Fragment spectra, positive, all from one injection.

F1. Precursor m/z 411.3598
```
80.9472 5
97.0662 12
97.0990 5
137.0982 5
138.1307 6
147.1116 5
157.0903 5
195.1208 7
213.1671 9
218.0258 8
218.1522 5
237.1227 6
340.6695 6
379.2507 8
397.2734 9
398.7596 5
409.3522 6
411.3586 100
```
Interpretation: Tentative composition C29H47O+. A better scan would help confirm this. It comes off at 13.1 min.

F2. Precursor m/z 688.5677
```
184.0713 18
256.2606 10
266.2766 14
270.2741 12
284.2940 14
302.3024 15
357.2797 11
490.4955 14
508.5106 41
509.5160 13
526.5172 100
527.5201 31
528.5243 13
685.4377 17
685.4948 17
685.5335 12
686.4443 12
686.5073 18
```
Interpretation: Neutral losses: C6H10O5 to 526.5172. Main product ions: 526.5172 C33H68NO3+, 490.4955 C33H64NO+, 302.3024 C18H40NO2+, 284.2940 C18H38NO+, 270.2741 C17H36NO+, 256.2606 C16H34NO+. Tentative composition C39H78NO8+. It comes off at 12.5 min.

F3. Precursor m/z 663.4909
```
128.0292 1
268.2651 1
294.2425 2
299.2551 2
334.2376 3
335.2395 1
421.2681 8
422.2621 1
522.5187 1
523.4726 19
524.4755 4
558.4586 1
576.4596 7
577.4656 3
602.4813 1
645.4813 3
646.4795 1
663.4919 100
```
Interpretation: Neutral losses: H2O to 645.4813. Assigned ions: 645.4813 C36H66N2NaO6+, 523.4726 C30H64N2NaO3+, 522.5187 C34H68NO2+, 299.2551 C18H35O3+, 294.2425 C18H32NO2+, 128.0292 C3H7NNaO3+. Tentative composition C36H68N2NaO7+. Confidence 0.58. It comes off at 12.9 min.
Structure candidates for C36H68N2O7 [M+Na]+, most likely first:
  CC(C)CCCCCCCCCCCC(=O)OC(CCCCCCCCCCC(C)C)CC(=O)NCC(=O)NC(CO)C(=O)O (0.25)
  NAGlySer 15:0/16:0, CCCCCCCCCCCCCCC(=O)OC(CCCCCCCC)CCCCCCC(=O)NCC(=O)NC(CO)C(=O)O (0.03)
  none of these (0.72)

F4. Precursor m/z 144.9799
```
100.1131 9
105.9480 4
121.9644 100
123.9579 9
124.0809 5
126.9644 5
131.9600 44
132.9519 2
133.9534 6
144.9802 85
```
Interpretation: Reads as inorganic or metal-containing ion. A better scan would help confirm this. Confidence 0.75. It comes off at 13.0 min.

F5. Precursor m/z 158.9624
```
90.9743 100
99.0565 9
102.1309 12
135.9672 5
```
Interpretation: Reads as salt cluster ion (C2H2O4Na3+). A better scan would help confirm this. Confidence 0.95. It comes off at 13.2 min.

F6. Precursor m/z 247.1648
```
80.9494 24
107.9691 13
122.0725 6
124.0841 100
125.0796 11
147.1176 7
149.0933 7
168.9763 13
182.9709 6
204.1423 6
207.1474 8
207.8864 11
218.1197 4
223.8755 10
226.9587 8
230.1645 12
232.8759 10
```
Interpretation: Tentative composition C12H19N6+. A better scan would help confirm this. Some main peaks are unassigned, so the spectrum may be mixed. It comes off at 12.7 min.

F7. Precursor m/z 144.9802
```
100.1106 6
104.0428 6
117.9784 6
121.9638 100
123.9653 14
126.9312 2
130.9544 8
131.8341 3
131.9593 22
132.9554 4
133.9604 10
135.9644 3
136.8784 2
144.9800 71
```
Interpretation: Reads as inorganic or metal-containing ion. Confidence 0.80. It comes off at 12.4 min.

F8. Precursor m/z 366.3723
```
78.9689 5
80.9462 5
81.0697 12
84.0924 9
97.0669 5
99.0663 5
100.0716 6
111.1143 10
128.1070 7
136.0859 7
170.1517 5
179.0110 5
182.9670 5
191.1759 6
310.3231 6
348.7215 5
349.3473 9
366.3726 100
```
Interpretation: The ion is C24H48NO+. A better scan would help confirm this. It comes off at 12.4 min.

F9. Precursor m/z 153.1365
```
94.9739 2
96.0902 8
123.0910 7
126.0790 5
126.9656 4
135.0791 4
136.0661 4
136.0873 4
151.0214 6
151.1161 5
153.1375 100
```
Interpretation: Tentative composition C9H17N2+. A better scan would help confirm this. It comes off at 13.1 min.

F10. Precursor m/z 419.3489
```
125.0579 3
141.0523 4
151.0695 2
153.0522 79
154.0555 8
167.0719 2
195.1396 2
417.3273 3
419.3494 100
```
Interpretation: C27H47O3+; most likely C27H46O3 as [M+H]+. No structure assigned. A better scan would help confirm this. Confidence 0.76. It comes off at 12.5 min.

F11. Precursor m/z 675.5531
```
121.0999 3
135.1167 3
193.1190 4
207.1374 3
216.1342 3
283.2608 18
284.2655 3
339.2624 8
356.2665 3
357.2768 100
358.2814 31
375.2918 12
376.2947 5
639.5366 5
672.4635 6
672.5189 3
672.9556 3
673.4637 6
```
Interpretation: Peaks explained: 357.2768 C24H37O2+, 339.2624 C24H35O+, 283.2608 C18H35O2+. C42H75O6+; most likely C42H74O6 as [M+H]+. No structure assigned. Confidence 0.76. It comes off at 12.5 min.
Structure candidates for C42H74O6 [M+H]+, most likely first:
  CCCCCCC(O)CCCCCCCCCCC(=O)OC1CCC2(C)C(CCC3C2CC(O)C2(C)C(C(C)CCC(=O)O)CCC32)C1 (in silico) (0.09)
  CCCCCCC(O)CCCCCCCCCCC(=O)OC1CCC2(C)C(C1)CC(O)C1C2CCC2(C)C(C(C)CCC(=O)O)CCC12 (in silico) (0.06)
  CCCCCCC(CCCCCCCCCCC(=O)O)OC(=O)CCC(C)C1CCC2C3CCC4CC(O)CCC4(C)C3CC(O)C12C (in silico) (0.03)
  none of these (0.82)

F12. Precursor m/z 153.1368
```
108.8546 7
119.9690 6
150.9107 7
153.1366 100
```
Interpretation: Tentative composition C9H17N2+. A better scan would help confirm this. It comes off at 12.6 min.

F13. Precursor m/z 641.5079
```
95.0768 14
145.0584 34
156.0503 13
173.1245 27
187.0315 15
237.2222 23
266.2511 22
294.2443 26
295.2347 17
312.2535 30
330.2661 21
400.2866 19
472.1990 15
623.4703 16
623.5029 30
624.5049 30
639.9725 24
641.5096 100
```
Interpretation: Fragments: 295.2347 C17H31N2O2+, 187.0315 C6H7N2O5+, 156.0503 C3H10NO6+, 145.0584 C5H9N2O3+. Tentative composition C36H69N2O7+. Confidence 0.65. It comes off at 12.9 min.
Structure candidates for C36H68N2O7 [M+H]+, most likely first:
  CC(C)CCCCCCCCCCCC(=O)OC(CCCCCCCCCCC(C)C)CC(=O)NCC(=O)NC(CO)C(=O)O (0.38)
  Topostin D (D640), CCCCCCCCCCCCCC(CC(=O)NCC(=O)NC(CO)C(=O)O)OC(=O)CCCCCCCCCCCC(C)C (0.14)
  none of these (0.48)

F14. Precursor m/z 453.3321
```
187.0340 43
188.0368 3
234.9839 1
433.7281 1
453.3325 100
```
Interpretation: Tentative composition C28H46NaO3+. Confidence 0.58. It comes off at 12.9 min.
Structure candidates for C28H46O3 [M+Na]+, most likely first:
  Cc1c(O)cc2c(c1C=O)OC(C)(CCCC(C)CCCC(C)CCCC(C)C)CC2 (0.11)
  Cc1cc(O)c(C=O)c2c1OC(C)(CCCC(C)CCCC(C)CCCC(C)C)CC2 (0.10)
  CC(=O)c1c(O)ccc2c1OC(C)(CCCC(C)CCCC(C)CCCC(C)C)CC2 (0.06)
  CC(=O)c1cc2c(cc1O)OC(C)(CCCC(C)CCCC(C)CCCC(C)C)CC2 (0.04)
  none of these (0.69)

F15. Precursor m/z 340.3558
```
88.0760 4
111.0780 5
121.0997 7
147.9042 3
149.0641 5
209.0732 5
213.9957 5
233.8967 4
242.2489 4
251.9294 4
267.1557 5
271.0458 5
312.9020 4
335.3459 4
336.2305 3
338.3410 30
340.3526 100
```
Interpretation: The ion is C22H46NO+. A better scan would help confirm this. It comes off at 12.3 min.

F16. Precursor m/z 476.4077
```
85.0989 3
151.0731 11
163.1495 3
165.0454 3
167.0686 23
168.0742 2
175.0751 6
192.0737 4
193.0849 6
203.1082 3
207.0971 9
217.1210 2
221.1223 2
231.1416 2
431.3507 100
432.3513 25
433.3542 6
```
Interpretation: Neutral losses: C2H7N to 431.3507. Tentative composition C30H54NO3+. A better scan would help confirm this. Confidence 0.80. It comes off at 12.9 min.

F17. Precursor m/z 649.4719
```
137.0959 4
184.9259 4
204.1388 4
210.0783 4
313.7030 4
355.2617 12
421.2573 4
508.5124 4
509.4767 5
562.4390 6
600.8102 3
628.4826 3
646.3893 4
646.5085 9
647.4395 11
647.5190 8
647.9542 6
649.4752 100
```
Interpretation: The ion is C35H66N2NaO7+. Another ion of the same compound would help confirm this. It comes off at 12.7 min.

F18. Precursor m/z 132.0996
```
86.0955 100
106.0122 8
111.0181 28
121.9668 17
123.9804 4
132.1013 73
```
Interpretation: C6H14NO2+; most likely C6H13NO2 as [M+H]+. No structure assigned. Likely class: Carboxylic acids and derivatives. Confidence 0.78. It comes off at 12.9 min.
Structure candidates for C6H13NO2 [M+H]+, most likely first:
  Isoleucine, CCC(C)C(N)C(=O)O (0.16)
  Leucine, CC(C)CC(N)C(=O)O (0.05)
  none of these (0.79)

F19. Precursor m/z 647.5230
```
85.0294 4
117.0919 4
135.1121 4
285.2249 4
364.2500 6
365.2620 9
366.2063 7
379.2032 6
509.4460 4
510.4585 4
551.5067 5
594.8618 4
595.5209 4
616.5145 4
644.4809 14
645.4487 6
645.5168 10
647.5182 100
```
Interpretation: Tentative composition C40H71O6+. A better scan would help confirm this. It comes off at 12.8 min.

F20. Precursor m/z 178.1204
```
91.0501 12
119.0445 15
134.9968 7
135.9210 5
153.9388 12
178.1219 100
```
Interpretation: The ion is C11H16NO+. A better scan would help confirm this. It comes off at 13.1 min.

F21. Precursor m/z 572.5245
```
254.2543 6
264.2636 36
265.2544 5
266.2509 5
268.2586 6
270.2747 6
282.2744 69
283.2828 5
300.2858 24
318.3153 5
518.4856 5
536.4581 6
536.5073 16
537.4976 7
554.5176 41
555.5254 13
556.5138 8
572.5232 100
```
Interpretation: A weak lead: Cer 34:0;O4, C34H69NO5, [M+H]+. A better scan would help confirm this. Confidence 0.69. It comes off at 12.8 min.

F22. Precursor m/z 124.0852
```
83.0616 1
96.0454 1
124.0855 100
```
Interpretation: The ion is C6H10N3+. A better scan would help confirm this. It comes off at 12.8 min.

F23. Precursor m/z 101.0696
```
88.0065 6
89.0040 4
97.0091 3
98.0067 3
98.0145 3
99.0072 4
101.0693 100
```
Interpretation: Tentative composition C4H9N2O+. A better scan would help confirm this. It comes off at 12.7 min.

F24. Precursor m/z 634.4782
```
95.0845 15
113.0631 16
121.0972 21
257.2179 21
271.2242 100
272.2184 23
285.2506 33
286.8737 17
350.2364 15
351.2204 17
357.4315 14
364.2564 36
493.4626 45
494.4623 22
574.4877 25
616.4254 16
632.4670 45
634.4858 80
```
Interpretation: Unassigned. It comes off at 13.0 min.

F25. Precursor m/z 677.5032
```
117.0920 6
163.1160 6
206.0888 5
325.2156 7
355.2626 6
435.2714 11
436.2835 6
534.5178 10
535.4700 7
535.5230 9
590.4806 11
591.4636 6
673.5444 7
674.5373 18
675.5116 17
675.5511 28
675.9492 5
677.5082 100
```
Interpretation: The ion is C37H70N2NaO7+. A better scan would help confirm this. It comes off at 13.2 min.

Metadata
Species: Mus musculus
Acquired on: maXis
Preparation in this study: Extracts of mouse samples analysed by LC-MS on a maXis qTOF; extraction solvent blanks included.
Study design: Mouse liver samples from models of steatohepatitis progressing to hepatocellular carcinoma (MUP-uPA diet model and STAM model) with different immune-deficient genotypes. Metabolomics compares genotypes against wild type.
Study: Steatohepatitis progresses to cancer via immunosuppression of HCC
Tags: HCC, NAFLD, NASH
